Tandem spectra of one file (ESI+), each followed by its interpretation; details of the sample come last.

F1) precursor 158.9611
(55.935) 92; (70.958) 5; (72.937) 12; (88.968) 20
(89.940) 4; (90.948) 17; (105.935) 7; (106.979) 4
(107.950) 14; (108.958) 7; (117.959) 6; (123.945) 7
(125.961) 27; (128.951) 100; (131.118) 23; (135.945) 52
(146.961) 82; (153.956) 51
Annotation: Reads as inorganic or metal-containing ion. Confidence 0.80. RT 19.1 min.

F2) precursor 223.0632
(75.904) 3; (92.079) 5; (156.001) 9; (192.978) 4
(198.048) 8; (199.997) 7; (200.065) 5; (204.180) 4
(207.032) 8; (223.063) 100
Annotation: Reads as siloxane background ion. This scan alone may not settle the call. Confidence 0.93. RT 19.2 min.

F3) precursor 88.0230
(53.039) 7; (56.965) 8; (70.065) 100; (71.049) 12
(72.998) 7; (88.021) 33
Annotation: No annotation. RT 19.2 min.

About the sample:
Source: Homo sapiens
This injection: treatment: omnivore diet; extract: lyophilized; material: stool; method: LC-MS/MS positive, data-dependent MS2 setting IE0
Data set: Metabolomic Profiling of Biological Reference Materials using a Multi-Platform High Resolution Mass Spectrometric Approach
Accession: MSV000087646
